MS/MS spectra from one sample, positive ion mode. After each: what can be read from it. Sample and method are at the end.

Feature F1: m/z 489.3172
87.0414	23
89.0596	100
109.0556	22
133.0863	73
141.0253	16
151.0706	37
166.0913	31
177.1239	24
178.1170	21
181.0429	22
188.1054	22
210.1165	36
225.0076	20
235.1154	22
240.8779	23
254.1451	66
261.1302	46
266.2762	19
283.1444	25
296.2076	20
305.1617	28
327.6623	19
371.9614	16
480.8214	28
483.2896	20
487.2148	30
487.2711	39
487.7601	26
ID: Small ions: 133.0863 C6H13O3+, 89.0596 C4H9O2+. Commonly read as 133.0863 (polyethylene glycol unit), 89.0596 (polyethylene glycol unit), though other structures fit. Elutes at 3.4 min.

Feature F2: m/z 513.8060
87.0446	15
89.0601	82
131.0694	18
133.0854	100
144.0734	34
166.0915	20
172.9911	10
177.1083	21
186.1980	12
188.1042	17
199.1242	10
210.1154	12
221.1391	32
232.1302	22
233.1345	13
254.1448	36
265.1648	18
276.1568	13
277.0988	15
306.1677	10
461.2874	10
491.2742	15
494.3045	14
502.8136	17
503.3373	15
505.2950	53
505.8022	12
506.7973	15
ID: Small ions: 89.0601 C4H9O2+, 87.0446 C4H7O2+. Commonly read as 89.0601 (polyethylene glycol unit), though other structures fit. Elutes at 3.4 min.

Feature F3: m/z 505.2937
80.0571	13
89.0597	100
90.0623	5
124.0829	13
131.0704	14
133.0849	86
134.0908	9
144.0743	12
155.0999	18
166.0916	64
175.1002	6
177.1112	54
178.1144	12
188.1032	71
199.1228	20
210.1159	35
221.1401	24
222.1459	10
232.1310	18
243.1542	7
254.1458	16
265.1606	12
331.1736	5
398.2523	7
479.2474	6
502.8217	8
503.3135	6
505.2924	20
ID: Small ions: 131.0704 C6H11O3+, 89.0597 C4H9O2+. Commonly read as 89.0597 (polyethylene glycol unit), though other structures fit. Elutes at 3.5 min.

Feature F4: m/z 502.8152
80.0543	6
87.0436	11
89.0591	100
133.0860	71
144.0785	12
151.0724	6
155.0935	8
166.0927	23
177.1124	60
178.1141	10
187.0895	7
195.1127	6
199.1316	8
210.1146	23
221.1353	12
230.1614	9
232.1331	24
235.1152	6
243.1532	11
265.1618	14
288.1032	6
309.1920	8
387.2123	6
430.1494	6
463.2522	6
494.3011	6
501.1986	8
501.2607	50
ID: Small ions: 133.0860 C6H13O3+, 89.0591 C4H9O2+, 87.0436 C4H7O2+. Commonly read as 133.0860 (polyethylene glycol unit), 89.0591 (polyethylene glycol unit), though other structures fit. Elutes at 3.5 min.

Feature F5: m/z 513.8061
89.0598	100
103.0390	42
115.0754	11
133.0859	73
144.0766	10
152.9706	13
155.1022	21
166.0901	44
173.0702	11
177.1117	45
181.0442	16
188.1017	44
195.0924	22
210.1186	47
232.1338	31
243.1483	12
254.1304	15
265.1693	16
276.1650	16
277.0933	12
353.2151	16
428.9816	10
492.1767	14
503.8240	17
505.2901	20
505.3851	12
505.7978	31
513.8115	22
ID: Small ions: 133.0859 C6H13O3+, 115.0754 C6H11O2+, 103.0390 C4H7O3+, 89.0598 C4H9O2+. Commonly read as 133.0859 (polyethylene glycol unit), 89.0598 (polyethylene glycol unit), though other structures fit. Elutes at 3.5 min.

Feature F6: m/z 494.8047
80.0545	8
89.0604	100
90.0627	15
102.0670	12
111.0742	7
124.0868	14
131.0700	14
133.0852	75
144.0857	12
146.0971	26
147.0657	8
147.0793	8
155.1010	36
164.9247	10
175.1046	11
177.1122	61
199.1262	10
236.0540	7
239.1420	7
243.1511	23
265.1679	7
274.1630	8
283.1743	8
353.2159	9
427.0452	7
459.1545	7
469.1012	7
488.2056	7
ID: Small ions: 146.0971 C10H12N+, 89.0604 C4H9O2+. Commonly read as 89.0604 (polyethylene glycol unit), though other structures fit. Elutes at 3.5 min.

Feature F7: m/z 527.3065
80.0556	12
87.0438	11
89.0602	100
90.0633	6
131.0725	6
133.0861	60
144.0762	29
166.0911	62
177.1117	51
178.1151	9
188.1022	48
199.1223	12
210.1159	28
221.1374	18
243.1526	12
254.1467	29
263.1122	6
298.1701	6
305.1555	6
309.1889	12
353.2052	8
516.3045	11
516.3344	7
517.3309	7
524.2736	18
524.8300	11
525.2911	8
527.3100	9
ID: Best ion formula, uncertain: C24H47O12+. A better scan would help confirm this. Some main peaks are unassigned, so the spectrum may be mixed. Elutes at 3.5 min.

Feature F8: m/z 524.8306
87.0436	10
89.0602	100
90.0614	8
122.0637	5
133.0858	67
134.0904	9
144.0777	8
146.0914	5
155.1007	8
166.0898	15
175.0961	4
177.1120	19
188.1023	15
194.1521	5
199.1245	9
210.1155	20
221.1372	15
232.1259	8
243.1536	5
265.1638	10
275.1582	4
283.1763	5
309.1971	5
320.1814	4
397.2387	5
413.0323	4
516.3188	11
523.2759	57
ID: Small ions: 146.0914 C5H12N3O2+, 133.0858 C6H13O3+, 89.0602 C4H9O2+, 87.0436 C4H7O2+. Commonly read as 133.0858 (polyethylene glycol unit), 89.0602 (polyethylene glycol unit), though other structures fit. Elutes at 3.5 min.

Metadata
Source: Homo sapiens
Mass spectrometer: maXis impact HD
Sample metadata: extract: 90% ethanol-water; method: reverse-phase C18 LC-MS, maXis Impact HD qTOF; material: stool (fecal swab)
Study: American Gut Phase 1 - Metabolomics
Keywords: human, stool, fecal, metabolome
Accession: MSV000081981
